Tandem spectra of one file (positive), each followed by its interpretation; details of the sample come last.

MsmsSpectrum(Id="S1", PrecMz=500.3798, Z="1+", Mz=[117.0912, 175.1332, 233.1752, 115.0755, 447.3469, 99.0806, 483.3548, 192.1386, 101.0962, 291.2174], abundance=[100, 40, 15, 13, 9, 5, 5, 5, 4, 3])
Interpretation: Likely PPG (8), CC(O)COC(C)COC(C)COC(C)COC(C)COC(C)COC(C)COC(C)CO (C24H50O9, [M+NH4]+). Estimated probability 0.77. Retention time: 468 s.
Structure candidates for C24H50O9 [M+NH4]+, most likely first: PPG (8), CC(O)COC(C)COC(C)COC(C)COC(C)COC(C)COC(C)COC(C)CO, p=0.77; OCCCOCCCOCCCOCCCOCCCOCCCOCCCOCCCO, p=0.05; CC(O)COC(C)COC(C)COC(C)COCC(C)OCC(C)OCC(C)OCC(C)O, p=0.04; not listed, p=0.14
Fragment ions: 99.0806: C6H11O+; 101.0962: C6H13O+; 115.0755: C6H11O2+; 117.0912: C6H13O2+; 175.1332: C9H19O3+; 192.1386: C12H18NO+; 233.1752: C12H25O4+; 483.3548: C24H51O9+ loss of NH3

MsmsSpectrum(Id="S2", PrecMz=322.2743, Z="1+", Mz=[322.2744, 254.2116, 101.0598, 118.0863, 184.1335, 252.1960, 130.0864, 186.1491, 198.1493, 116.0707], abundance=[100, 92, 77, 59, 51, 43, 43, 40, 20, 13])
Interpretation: Ion C20H36NO2+, likely [M+H]+ of C20H35NO2; structure open. Estimated probability 0.89. Retention time: 480 s.
Fragment ions: 101.0598: C5H9O2+; 116.0707: C5H10NO2+; 118.0863: C5H12NO2+; 130.0864: C6H12NO2+; 184.1335: C10H18NO2+; 186.1491: C10H20NO2+; 198.1493: C11H20NO2+; 252.1960: C15H26NO2+ loss of C5H10; 254.2116: C15H28NO2+ loss of C5H8; 322.2744: C20H36NO2+ (precursor)

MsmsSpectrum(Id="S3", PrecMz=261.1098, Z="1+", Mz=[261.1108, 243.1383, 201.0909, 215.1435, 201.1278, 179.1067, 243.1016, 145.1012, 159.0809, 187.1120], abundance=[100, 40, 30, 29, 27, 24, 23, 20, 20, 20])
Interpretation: Ion C13H18NaO4+, likely [M+Na]+ of C13H18O4; structure open. Estimated probability 0.80. Retention time: 445 s.
Fragment ions: 145.1012: C11H13+; 159.0809: C11H11O+; 179.1067: C11H15O2+ loss of C2H3NaO2; 187.1120: C13H15O+ loss of H3NaO3; 201.0909: C13H13O2+ loss of H5NaO2; 261.1108: C13H18NaO4+ (precursor)

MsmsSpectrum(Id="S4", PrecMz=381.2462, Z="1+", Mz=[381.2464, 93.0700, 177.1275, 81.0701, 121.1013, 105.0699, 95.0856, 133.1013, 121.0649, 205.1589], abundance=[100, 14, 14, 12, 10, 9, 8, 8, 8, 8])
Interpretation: Formula candidates: C22H37O3S+ (score 0.54, explains 100%). Assuming C22H37O3S+: fragments: 205.1589 C14H21O+, 177.1275 C12H17O+, 133.1013 C10H13+, 121.1013 C9H13+, 121.0649 C8H9O+, 105.0699 C8H9+, 95.0856 C7H11+, 93.0700 C7H9+, 81.0701 C6H9+. Retention time: 511 s.

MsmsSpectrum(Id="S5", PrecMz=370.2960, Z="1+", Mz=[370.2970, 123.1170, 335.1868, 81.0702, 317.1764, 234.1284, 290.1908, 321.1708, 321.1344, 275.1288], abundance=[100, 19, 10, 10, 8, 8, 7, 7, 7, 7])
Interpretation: Small ions: 123.1170 C9H15+, 81.0702 C6H9+. Retention time: 458 s.

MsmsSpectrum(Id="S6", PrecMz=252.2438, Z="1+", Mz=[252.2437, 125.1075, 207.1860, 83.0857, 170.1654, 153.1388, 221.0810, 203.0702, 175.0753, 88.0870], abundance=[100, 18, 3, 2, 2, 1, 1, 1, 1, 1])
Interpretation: [M+H]+ of C15H29N3; best candidate, uncertain: 2,3-dicyclohexyl-1,1-dimethylguanidine, CN(C)C(=NC1CCCCC1)NC1CCCCC1. Class: Organonitrogen compounds. Estimated probability 0.51. Retention time: 450 s.
Structure candidates for C15H29N3 [M+H]+, most likely first: 2,3-dicyclohexyl-1,1-dimethylguanidine, CN(C)C(=NC1CCCCC1)NC1CCCCC1, p=0.51; not listed, p=0.49
Fragment ions: 83.0857: C6H11+; 125.1075: C7H13N2+; 153.1388: C9H17N2+ loss of C6H13N; 170.1654: C9H20N3+ loss of C6H10; 207.1860: C13H23N2+ loss of C2H7N; 252.2437: C15H30N3+ (precursor)

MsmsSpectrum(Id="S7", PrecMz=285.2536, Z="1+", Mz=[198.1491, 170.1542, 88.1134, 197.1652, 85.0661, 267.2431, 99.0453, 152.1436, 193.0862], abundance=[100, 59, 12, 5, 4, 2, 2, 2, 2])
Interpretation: [M+H]+ of C16H32N2O2; best candidate, uncertain: N,N'-dipentylhexanediamide, CCCCCNC(=O)CCCCC(=O)NCCCCC. Estimated probability 0.59. Retention time: 488 s.
Structure candidates for C16H32N2O2 [M+H]+, most likely first: N,N'-dipentylhexanediamide, CCCCCNC(=O)CCCCC(=O)NCCCCC, p=0.59; N,N'-bis(3-methylbutyl)hexanediamide, CC(C)CCNC(=O)CCCCC(=O)NCCC(C)C, p=0.06; not listed, p=0.35
Fragment ions: 170.1542: C10H20NO+; 197.1652: C11H21N2O+ loss of C5H12O; 198.1491: C11H20NO2+ loss of C5H13N

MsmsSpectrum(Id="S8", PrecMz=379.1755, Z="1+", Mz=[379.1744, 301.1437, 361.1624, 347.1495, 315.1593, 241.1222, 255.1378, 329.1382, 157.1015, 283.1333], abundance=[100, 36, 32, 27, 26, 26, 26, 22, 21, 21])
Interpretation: Ion C20H27O7+, likely [M+H]+ of C20H26O7; structure open. Estimated probability 0.88. Retention time: 443 s.
Fragment ions: 157.1015: C12H13+; 241.1222: C16H17O2+; 255.1378: C17H19O2+; 283.1333: C18H19O3+ loss of C2H8O4; 301.1437: C18H21O4+ loss of C2H6O3; 315.1593: C19H23O4+ loss of CH2O2 + H2O; 329.1382: C19H21O5+ loss of CH6O2; 347.1495: C19H23O6+ loss of CH4O; 379.1744: C20H27O7+ (precursor)

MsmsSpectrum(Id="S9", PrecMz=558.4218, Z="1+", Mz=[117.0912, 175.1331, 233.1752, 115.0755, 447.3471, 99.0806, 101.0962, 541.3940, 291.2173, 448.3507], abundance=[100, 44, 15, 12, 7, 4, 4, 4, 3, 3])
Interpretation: [M+NH4]+ of C27H56O10; best candidate, uncertain: PPG (9), CC(O)COC(C)COC(C)COC(C)COC(C)COC(C)COC(C)COC(C)COC(C)CO. Class: Organooxygen compounds. Estimated probability 0.67. Retention time: 506 s.
Structure candidates for C27H56O10 [M+NH4]+, most likely first: PPG (9), CC(O)COC(C)COC(C)COC(C)COC(C)COC(C)COC(C)COC(C)COC(C)CO, p=0.67; not listed, p=0.33
Fragment ions: 99.0806: C6H11O+; 115.0755: C6H11O2+; 117.0912: C6H13O2+; 175.1331: C9H19O3+; 233.1752: C12H25O4+

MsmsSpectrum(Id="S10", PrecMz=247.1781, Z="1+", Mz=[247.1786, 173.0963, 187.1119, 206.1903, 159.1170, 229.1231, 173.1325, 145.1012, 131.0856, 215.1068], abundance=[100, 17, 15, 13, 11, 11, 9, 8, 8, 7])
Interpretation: Ion formula C13H24N2NaO+; adduct and structure open. This ion alone may not settle the call. Retention time: 510 s.

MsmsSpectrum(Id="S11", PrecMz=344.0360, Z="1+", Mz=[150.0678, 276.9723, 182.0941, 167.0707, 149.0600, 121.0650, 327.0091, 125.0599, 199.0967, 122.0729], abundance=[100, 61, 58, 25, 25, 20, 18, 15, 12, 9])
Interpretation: Precursor loses NH3 to 327.0091. Small ions: 125.0599 C7H9O2+, 121.0650 C8H9O+. Formula candidates: C14H15ClNO5S+ (score 0.35, explains 88%). Retention time: 458 s.

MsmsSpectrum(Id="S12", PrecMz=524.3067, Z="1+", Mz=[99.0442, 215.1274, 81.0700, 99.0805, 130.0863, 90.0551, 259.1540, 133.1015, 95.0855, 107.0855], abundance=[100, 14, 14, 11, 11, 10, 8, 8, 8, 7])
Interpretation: Ion C24H46NO11+, likely [M+NH4]+ of C24H42O11; structure open. A better scan would help confirm this. Estimated probability 0.86. Retention time: 493 s.
Fragment ions: 81.0700: C6H9+; 95.0855: C7H11+; 99.0442: C5H7O2+; 99.0805: C6H11O+; 107.0855: C8H11+; 133.1015: C10H13+; 215.1274: C11H19O4+; 259.1540: C13H23O5+

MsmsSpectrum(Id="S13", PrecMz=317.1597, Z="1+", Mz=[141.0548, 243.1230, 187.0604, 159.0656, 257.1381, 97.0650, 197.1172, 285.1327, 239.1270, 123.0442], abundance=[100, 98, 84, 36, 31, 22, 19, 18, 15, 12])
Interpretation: Ion C15H25O7+, likely [M+H]+ of C15H24O7; structure open. Estimated probability 0.90. Retention time: 463 s.
Fragment ions: 97.0650: C6H9O+; 123.0442: C7H7O2+; 141.0548: C7H9O3+; 159.0656: C7H11O4+; 187.0604: C8H11O5+; 197.1172: C11H17O3+; 243.1230: C12H19O5+ loss of C3H6O2; 257.1381: C13H21O5+ loss of C2H4O2; 285.1327: C14H21O6+ loss of CH4O

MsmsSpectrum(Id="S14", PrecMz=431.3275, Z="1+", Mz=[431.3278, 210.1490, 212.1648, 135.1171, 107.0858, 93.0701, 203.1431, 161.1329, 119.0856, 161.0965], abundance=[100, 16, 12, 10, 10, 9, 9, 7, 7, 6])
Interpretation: Ion C26H43N2O3+, likely [M+H]+ of C26H42N2O3; structure open. Estimated probability 0.89. Retention time: 448 s.
Fragment ions: 93.0701: C7H9+; 107.0858: C8H11+; 119.0856: C9H11+; 135.1171: C10H15+; 161.0965: C11H13O+; 161.1329: C12H17+; 203.1431: C14H19O+; 210.1490: C12H20NO2+; 212.1648: C12H22NO2+; 431.3278: C26H43N2O3+ (precursor)

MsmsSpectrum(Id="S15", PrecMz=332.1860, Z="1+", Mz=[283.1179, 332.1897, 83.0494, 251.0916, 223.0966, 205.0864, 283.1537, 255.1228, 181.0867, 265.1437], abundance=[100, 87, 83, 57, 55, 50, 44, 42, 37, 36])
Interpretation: Ion formula C19H26NO4+; adduct and structure open. A better scan would help confirm this. Estimated probability 0.90. Retention time: 459 s.
Fragment ions: 83.0494: C5H7O+; 181.0867: C10H13O3+; 205.0864: C12H13O3+; 223.0966: C12H15O4+; 265.1437: C15H21O4+ loss of C4H5N; 332.1897: C19H26NO4+ (precursor)

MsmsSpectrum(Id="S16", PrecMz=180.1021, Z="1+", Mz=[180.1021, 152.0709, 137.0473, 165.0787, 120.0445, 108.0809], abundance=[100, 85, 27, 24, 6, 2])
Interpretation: [M+H]+ of C10H13NO2; best candidate, uncertain: ethyl 4-(methylamino)benzoate, CCOC(=O)c1ccc(NC)cc1. Estimated probability 0.54. Retention time: 487 s.
Structure candidates for C10H13NO2 [M+H]+, most likely first: ethyl 4-(methylamino)benzoate, CCOC(=O)c1ccc(NC)cc1, p=0.54; not listed, p=0.46
Fragment ions: 120.0445: C7H6NO+ loss of C3H8O; 137.0473: C7H7NO2+•; 152.0709: C8H10NO2+ loss of C2H4; 165.0787: C9H11NO2+•; 180.1021: C10H14NO2+ (precursor)

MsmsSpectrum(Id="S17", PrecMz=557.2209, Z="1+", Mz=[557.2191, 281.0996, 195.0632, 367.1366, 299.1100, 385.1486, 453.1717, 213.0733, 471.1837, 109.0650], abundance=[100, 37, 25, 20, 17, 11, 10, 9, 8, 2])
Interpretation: [M+Na]+ of C24H38O13; best candidate, uncertain: CC(O)CC(=O)OC(C)CC(=O)OC(C)CC(=O)OC(C)CC(=O)OC(C)CC(=O)OC(C)CC(=O)O. Estimated probability 0.52. Retention time: 485 s.
Structure candidates for C24H38O13 [M+Na]+, most likely first: CC(O)CC(=O)OC(C)CC(=O)OC(C)CC(=O)OC(C)CC(=O)OC(C)CC(=O)OC(C)CC(=O)O, p=0.52; not listed, p=0.48
Fragment ions: 109.0650: C7H9O+; 195.0632: C8H12NaO4+; 213.0733: C8H14NaO5+; 281.0996: C12H18NaO6+; 299.1100: C12H20NaO7+; 367.1366: C16H24NaO8+; 471.1837: C20H32NaO11+ loss of C4H6O2; 557.2191: C24H38NaO13+ (precursor)

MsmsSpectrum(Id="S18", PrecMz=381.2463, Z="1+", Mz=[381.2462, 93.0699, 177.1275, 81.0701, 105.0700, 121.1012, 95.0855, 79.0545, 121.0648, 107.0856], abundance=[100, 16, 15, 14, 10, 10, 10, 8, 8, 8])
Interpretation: Formula candidates: C22H37O3S+ (score 0.56, explains 100%). Assuming C22H37O3S+: fragments: 177.1275 C12H17O+, 121.1012 C9H13+, 121.0648 C8H9O+, 107.0856 C8H11+, 105.0700 C8H9+, 95.0855 C7H11+, 93.0699 C7H9+, 81.0701 C6H9+, 79.0545 C6H7+. Retention time: 489 s.

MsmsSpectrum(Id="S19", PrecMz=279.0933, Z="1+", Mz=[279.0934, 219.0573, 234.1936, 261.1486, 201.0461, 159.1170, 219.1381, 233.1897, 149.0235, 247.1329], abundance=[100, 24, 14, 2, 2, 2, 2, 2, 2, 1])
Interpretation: Ion formula C18H16OP+; adduct and structure open. A better scan would help confirm this. Retention time: 504 s.

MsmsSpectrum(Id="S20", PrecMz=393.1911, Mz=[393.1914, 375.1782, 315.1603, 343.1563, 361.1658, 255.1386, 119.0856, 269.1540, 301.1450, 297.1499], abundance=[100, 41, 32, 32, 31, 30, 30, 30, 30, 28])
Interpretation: Ion C21H29O7+, likely [M+H]+ of C21H28O7; structure open. Estimated probability 0.84. Retention time: 478 s.
Fragment ions: 119.0856: C9H11+; 255.1386: C17H19O2+; 269.1540: C18H21O2+; 297.1499: C19H21O3+ loss of C2H8O4; 315.1603: C19H23O4+ loss of C2H6O3; 361.1658: C20H25O6+ loss of CH4O; 393.1914: C21H29O7+ (precursor)

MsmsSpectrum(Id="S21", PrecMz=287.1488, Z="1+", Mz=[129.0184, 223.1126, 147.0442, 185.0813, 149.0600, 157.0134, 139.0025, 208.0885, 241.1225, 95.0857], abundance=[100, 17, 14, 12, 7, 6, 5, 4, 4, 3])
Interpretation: Tentative composition C14H23O6+. Estimated probability 0.85. Retention time: 514 s.
Fragment ions: 129.0184: C5H5O4+; 147.0442: C9H7O2+; 149.0600: C9H9O2+; 157.0134: C6H5O5+; 185.0813: C9H13O4+

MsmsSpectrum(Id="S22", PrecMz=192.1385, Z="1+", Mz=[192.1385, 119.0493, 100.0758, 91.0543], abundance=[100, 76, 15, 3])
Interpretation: [M+H]+ of C12H17NO; best candidate, uncertain: DEET, CCN(CC)C(=O)c1cccc(C)c1. Class: Benzene and substituted derivatives. Estimated probability 0.69. Retention time: 443 s.
Structure candidates for C12H17NO [M+H]+, most likely first: DEET, CCN(CC)C(=O)c1cccc(C)c1, p=0.69; not listed, p=0.31
Fragment ions: 100.0758: C5H10NO+ loss of C7H8; 119.0493: C8H7O+ loss of C4H11N; 192.1385: C12H18NO+ (precursor)

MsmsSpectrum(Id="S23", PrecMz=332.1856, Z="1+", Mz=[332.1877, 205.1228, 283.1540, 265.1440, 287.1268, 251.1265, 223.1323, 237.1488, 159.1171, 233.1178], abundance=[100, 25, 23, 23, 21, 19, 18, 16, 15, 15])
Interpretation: Tentative composition C19H26NO4+. Estimated probability 0.81. Retention time: 501 s.
Fragment ions: 159.1171: C12H15+; 205.1228: C13H17O2+; 223.1323: C13H19O3+; 233.1178: C14H17O3+ loss of C5H9NO; 237.1488: C14H21O3+ loss of C5H5NO; 265.1440: C15H21O4+ loss of C4H5N; 332.1877: C19H26NO4+ (precursor)

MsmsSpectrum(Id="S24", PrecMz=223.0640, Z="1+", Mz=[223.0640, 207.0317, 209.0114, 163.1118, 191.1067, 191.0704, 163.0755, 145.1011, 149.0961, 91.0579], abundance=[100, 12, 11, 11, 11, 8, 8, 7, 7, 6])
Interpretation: Not annotated. Retention time: 489 s.

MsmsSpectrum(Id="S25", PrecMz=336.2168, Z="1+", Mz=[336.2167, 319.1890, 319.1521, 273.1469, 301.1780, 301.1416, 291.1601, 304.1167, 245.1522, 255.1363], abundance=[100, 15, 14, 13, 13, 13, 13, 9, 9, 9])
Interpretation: Precursor loses NH3 to 319.1890, C3H9NO2 to 245.1522. Retention time: 488 s.

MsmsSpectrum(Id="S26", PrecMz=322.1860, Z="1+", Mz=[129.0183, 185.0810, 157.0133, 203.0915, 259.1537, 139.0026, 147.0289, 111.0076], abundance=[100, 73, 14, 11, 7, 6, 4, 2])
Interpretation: Tentatively 1,3-Dibutyl citrate, CCCCOC(=O)CC(O)(CC(=O)OCCCC)C(=O)O or a related isomer (C14H24O7, [M+NH4]+). Estimated probability 0.51. Retention time: 514 s.
Structure candidates for C14H24O7 [M+NH4]+, most likely first: 1,3-Dibutyl citrate, CCCCOC(=O)CC(O)(CC(=O)OCCCC)C(=O)O, p=0.28; 5-butoxy-3-butoxycarbonyl-3-hydroxy-5-oxopentanoic acid, CCCCOC(=O)CC(O)(CC(=O)O)C(=O)OCCCC, p=0.09; not listed, p=0.63
Fragment ions: 129.0183: C5H5O4+; 147.0289: C5H7O5+; 157.0133: C6H5O5+; 203.0915: C9H15O5+; 259.1537: C13H23O5+ loss of CH5NO2

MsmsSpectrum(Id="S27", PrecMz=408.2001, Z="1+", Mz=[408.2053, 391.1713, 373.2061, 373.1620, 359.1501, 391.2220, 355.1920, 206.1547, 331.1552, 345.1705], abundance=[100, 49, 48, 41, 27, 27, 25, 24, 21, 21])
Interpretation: Precursor loses H2O + NH3 to 373.1620. Retention time: 479 s.

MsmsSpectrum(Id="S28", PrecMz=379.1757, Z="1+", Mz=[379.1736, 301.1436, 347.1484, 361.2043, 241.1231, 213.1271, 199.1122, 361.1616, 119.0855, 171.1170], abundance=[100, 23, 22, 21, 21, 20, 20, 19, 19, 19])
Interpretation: Ion C20H27O7+, likely [M+H]+ of C20H26O7; structure open. Estimated probability 0.72. Retention time: 480 s.
Fragment ions: 119.0855: C9H11+; 171.1170: C13H15+; 199.1122: C14H15O+; 213.1271: C15H17O+; 241.1231: C16H17O2+; 301.1436: C18H21O4+ loss of C2H6O3; 347.1484: C19H23O6+ loss of CH4O; 379.1736: C20H27O7+ (precursor)

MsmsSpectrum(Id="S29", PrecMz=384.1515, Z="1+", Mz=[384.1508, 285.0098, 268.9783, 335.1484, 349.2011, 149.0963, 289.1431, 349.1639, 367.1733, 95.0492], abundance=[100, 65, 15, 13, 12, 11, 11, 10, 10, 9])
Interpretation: Reads as siloxane background ion. A better scan would help confirm this. Estimated probability 0.93. Retention time: 496 s.

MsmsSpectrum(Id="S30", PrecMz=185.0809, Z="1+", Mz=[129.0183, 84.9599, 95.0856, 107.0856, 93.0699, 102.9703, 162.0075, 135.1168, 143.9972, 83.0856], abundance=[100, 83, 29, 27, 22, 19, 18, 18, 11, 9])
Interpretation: Ion C9H13O4+, likely [M+H]+ of C9H12O4; structure open. Estimated probability 0.85. Retention time: 515 s.
Fragment ions: 83.0856: C6H11+; 93.0699: C7H9+ loss of C2H4O4; 95.0856: C7H11+ loss of C2H2O4; 107.0856: C8H11+ loss of CH2O4; 129.0183: C5H5O4+ loss of C4H8

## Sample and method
Study organism: Coral reef
This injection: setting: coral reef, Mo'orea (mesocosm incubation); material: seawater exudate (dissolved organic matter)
Project: IIN - Coral Reef Metabolites Moorea
Repository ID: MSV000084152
